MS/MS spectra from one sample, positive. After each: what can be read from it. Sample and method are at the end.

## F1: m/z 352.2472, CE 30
50.9065 (rel. 3)
60.8896 (rel. 6)
62.0169 (rel. 4)
64.9275 (rel. 3)
80.9487 (rel. 4)
81.0194 (rel. 100) (CH5O4+)
90.9775 (rel. 4)
93.9921 (rel. 3)
94.0271 (rel. 27) (C3H5NNaO+)
96.8629 (rel. 4)
108.0427 (rel. 10) (C4H7NNaO+)
119.0642 (rel. 4)
122.0585 (rel. 4) (C5H9NNaO+)
123.1355 (rel. 3)
127.0245 (rel. 3)
136.0729 (rel. 4)
138.1186 (rel. 4)
139.9569 (rel. 4)
150.0893 (rel. 15) (C7H13NNaO+)
152.9297 (rel. 3)
156.9200 (rel. 3)
165.1124 (rel. 5) (C7H17O4+)
186.9451 (rel. 4)
194.1156 (rel. 49) (C9H17NNaO2+)
210.1106 (rel. 8) (C9H17NNaO3+)
282.6867 (rel. 4)
331.9285 (rel. 4)
336.2302 (rel. 4)
Likely formula C18H35NO4 ([M+Na]+, ion C18H35NNaO4+). Estimated probability 0.75.
Possible structures for C18H35NO4 [M+Na]+ (probability): CCCCCCCCC1OOC(CCCCCCCC(N)=O)O1 (in silico) 19%; something else 81%

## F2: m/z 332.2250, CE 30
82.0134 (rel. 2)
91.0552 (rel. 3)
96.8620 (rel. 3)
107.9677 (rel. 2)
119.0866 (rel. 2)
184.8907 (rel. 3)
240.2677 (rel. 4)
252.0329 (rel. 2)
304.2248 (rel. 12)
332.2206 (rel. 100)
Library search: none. Formula: undetermined. Low-mass fragments fit 119.0866 C9H11+, 91.0552 C7H7+. Possible markers: 91.0552 (benzyl or tropylium).

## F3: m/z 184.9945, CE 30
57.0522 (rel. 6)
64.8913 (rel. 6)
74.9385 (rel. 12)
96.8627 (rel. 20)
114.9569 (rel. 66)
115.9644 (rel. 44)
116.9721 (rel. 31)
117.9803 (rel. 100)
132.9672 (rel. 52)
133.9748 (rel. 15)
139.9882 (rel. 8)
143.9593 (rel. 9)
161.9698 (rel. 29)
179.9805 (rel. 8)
Reads as inorganic or metal-containing ion. Estimated probability 0.80.

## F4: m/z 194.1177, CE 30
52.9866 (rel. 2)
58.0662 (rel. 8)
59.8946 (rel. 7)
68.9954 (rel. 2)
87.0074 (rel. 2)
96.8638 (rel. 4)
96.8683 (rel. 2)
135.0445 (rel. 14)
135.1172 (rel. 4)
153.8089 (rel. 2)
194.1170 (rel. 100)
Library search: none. Formula: undetermined. Mass differences fit C3H9N to 135.0445. Low-mass fragments fit 135.1172 C10H15+.

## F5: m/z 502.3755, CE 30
51.0264 (rel. 8)
57.0708 (rel. 13) (C4H9+)
69.9595 (rel. 9)
71.0864 (rel. 44) (C5H11+)
71.9815 (rel. 9)
80.9597 (rel. 8)
85.1019 (rel. 23) (C6H13+)
89.0605 (rel. 100)
121.0652 (rel. 34) (C8H9O+)
133.0862 (rel. 48)
135.0018 (rel. 8)
147.0809 (rel. 13) (C10H11O+)
165.0913 (rel. 38) (C10H13O2+)
177.1110 (rel. 11)
178.8289 (rel. 9)
194.0807 (rel. 10)
242.2946 (rel. 9)
247.2063 (rel. 27) (C17H27O+)
252.1927 (rel. 10)
264.9324 (rel. 9)
266.2848 (rel. 10) (C18H36N+)
291.2322 (rel. 27)
300.3406 (rel. 9)
473.4816 (rel. 11)
499.2652 (rel. 9)
[M+NH4]+ of C27H48O7; a weak lead is CCCCCCCCCc1ccc(OCCOCCOCCOCCOCCOCCO)cc1 or something close to it. Class: Phenol ethers. Estimated probability 0.52.
Possible structures for C27H48O7 [M+NH4]+ (probability): CCCCCCCCCc1ccc(OCCOCCOCCOCCOCCOCCO)cc1 41%; CCCCCCC(C)(C)c1ccc(OCCOCCOCCOCCOCCOCCO)cc1 15%; CCCCCCCCCc1ccccc1OCCOCCOCCOCCOCCOCCO 5%; something else 39%

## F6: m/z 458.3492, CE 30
57.0709 (rel. 21) (C4H9+)
60.9022 (rel. 21)
69.8969 (rel. 12)
71.0864 (rel. 52) (C5H11+)
75.9591 (rel. 11)
80.9493 (rel. 11)
85.1020 (rel. 32) (C6H13+)
89.0605 (rel. 100)
96.8622 (rel. 20)
96.8663 (rel. 21)
98.0451 (rel. 12)
121.0653 (rel. 61) (C8H9O+)
133.0862 (rel. 64)
165.0914 (rel. 65) (C10H13O2+)
209.1180 (rel. 15) (C12H17O3+)
221.9028 (rel. 11)
247.2069 (rel. 26) (C17H27O+)
287.6859 (rel. 12)
291.2332 (rel. 19)
296.8923 (rel. 11)
302.7223 (rel. 13)
315.1809 (rel. 21) (C16H27O6+)
374.7736 (rel. 12)
411.8972 (rel. 12)
416.4548 (rel. 12)
434.9141 (rel. 14)
434.9735 (rel. 11)
443.5334 (rel. 12)
[M+NH4]+ of C25H44O6; a weak lead is CCCCCCCCCc1ccc(OCCOCCOCCOCCOCCO)cc1 or something close to it. Estimated probability 0.51.
Possible structures for C25H44O6 [M+NH4]+ (probability): CCCCCCCCCc1ccc(OCCOCCOCCOCCOCCO)cc1 16%; CCCCCCC(C)(C)c1ccc(OCCOCCOCCOCCOCCO)cc1 13%; something else 71%

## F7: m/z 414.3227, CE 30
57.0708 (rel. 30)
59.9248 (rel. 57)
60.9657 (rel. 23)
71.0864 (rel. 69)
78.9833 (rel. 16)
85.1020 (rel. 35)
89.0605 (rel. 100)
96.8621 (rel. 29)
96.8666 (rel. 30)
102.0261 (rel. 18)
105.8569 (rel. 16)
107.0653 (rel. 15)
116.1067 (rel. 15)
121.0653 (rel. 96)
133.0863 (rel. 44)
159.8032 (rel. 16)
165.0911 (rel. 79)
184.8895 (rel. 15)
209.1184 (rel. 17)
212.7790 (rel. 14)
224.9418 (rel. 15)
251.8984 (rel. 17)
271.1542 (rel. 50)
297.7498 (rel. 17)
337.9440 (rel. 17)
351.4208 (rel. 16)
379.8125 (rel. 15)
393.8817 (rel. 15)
The ion is C23H44NO5+.

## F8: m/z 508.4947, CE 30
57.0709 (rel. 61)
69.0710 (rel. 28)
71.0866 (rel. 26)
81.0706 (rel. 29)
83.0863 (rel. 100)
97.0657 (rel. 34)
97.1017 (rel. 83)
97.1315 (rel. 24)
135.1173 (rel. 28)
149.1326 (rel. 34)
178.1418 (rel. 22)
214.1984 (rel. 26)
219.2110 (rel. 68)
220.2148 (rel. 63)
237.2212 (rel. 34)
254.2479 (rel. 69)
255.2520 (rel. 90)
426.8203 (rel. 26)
Ion formula probably C32H63N2O2+. What was isolated is the M+1 isotope of that ion. Estimated probability 0.70.

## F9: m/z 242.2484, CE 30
57.0709 (rel. 3) (C4H9+)
71.0864 (rel. 1) (C5H11+)
74.0609 (rel. 1) (C3H8NO+)
86.0617 (rel. 1)
88.0765 (rel. 6) (C4H10NO+)
96.8642 (rel. 1)
102.0921 (rel. 4) (C5H12NO+)
116.1068 (rel. 1) (C6H14NO+)
130.1224 (rel. 1) (C7H16NO+)
133.9381 (rel. 1)
142.8784 (rel. 1)
174.0142 (rel. 1)
184.8893 (rel. 3)
196.1422 (rel. 1)
242.2483 (rel. 100) (precursor)
[M+H]+ of C15H31NO; a weak lead is Pentadecanamide, CCCCCCCCCCCCCCC(N)=O or something close to it. Class: Fatty Acyls. Estimated probability 0.52.
Possible structures for C15H31NO [M+H]+ (probability): Pentadecanamide, CCCCCCCCCCCCCCC(N)=O 28%; something else 72%

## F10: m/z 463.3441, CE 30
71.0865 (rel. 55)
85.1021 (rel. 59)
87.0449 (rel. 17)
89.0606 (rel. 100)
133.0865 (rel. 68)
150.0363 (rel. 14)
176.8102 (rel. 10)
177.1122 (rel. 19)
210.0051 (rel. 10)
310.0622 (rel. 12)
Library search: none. Formula: undetermined. Low-mass fragments fit 133.0865 C6H13O3+, 89.0606 C4H9O2+, 87.0449 C4H7O2+, 85.1021 C6H13+, 71.0865 C5H11+. Possible markers: 133.0865 (polyethylene glycol unit), 89.0606 (polyethylene glycol unit).

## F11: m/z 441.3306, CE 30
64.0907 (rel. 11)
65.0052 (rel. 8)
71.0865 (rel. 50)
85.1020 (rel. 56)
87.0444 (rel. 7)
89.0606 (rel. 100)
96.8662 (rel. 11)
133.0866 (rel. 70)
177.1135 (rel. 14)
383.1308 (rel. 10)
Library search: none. Formula: undetermined. Low-mass fragments fit 133.0866 C6H13O3+, 89.0606 C4H9O2+, 87.0444 C4H7O2+, 85.1020 C6H13+, 71.0865 C5H11+. Possible markers: 133.0866 (polyethylene glycol unit), 89.0606 (polyethylene glycol unit).

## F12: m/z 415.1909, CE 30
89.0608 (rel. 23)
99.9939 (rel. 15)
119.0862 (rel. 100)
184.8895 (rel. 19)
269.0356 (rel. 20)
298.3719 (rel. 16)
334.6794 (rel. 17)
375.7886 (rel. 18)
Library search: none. Tentative formulas, best first: C22H28ClN4O2+, score 0.10. Low-mass fragments fit 119.0862 C9H11+, 89.0608 C4H9O2+. Possible markers: 89.0608 (polyethylene glycol unit).

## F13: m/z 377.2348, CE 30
55.0189 (rel. 3)
57.0709 (rel. 30) (C4H9+)
60.9337 (rel. 2)
71.0864 (rel. 30) (C5H11+)
73.0293 (rel. 47) (C3H5O2+)
77.0065 (rel. 4) (C2H5OS+)
85.1020 (rel. 20) (C6H13+)
87.0449 (rel. 14) (C4H7O2+)
89.0608 (rel. 2)
96.8612 (rel. 4)
96.8670 (rel. 6)
97.1021 (rel. 3)
99.1174 (rel. 2)
105.0012 (rel. 69) (C3H5O2S+)
119.0167 (rel. 100) (C4H7O2S+)
123.0115 (rel. 2)
137.0267 (rel. 5) (C4H9O3S+)
156.8801 (rel. 2)
191.0378 (rel. 6) (C7H11O4S+)
Likely formula C19H36O5S ([M+H]+, ion C19H37O5S+). Class: Carboxylic acids and derivatives. Estimated probability 0.89.

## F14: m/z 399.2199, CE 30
55.0552 (rel. 9) (C4H7+)
56.0063 (rel. 4)
57.0709 (rel. 32) (C4H9+)
73.9183 (rel. 4)
81.9889 (rel. 4)
83.0864 (rel. 11) (C6H11+)
85.8680 (rel. 4)
98.9849 (rel. 9)
101.0968 (rel. 28) (C6H13O+)
109.0268 (rel. 9) (C4H6NaO2+)
143.0108 (rel. 7)
159.0090 (rel. 100)
199.0732 (rel. 16)
279.7872 (rel. 6)
313.1816 (rel. 29) (C15H30NaO3S+ (C4H6O2 lost))
399.2174 (rel. 7) (precursor)
Likely formula C19H36O5S ([M+Na]+, ion C19H36NaO5S+). Class: Carboxylic acids and derivatives. Another ion of the same compound would help confirm this. Estimated probability 0.78.

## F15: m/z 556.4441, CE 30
59.8882 (rel. 10)
60.0353 (rel. 15)
60.0420 (rel. 14)
60.0920 (rel. 9)
71.0866 (rel. 4) (C5H11+)
77.0032 (rel. 5)
87.0448 (rel. 5) (C4H7O2+)
89.0605 (rel. 100) (C4H9O2+)
96.8600 (rel. 7)
96.8653 (rel. 20)
99.9882 (rel. 5)
108.9182 (rel. 5)
111.1154 (rel. 4)
133.0863 (rel. 61) (C6H13O3+)
137.8416 (rel. 5)
177.1127 (rel. 13) (C8H17O4+)
199.1339 (rel. 9) (C11H19O3+)
226.9508 (rel. 5)
247.7710 (rel. 5)
283.2642 (rel. 6) (C18H35O2+)
292.3086 (rel. 4)
299.0343 (rel. 4)
312.7507 (rel. 5)
366.1231 (rel. 5)
416.4125 (rel. 5) (C25H54NO3+)
462.4455 (rel. 5)
505.0466 (rel. 4)
542.8301 (rel. 5)
Likely formula C28H58O9 ([M+NH4]+, ion C28H62NO9+). Class: Organooxygen compounds. Estimated probability 0.89.
Possible structures for C28H58O9 [M+NH4]+ (probability): Octaethylene glycol monododecyl ether, CCCCCCCCCCCCOCCOCCOCCOCCOCCOCCOCCOCCO 47%; something else 53%
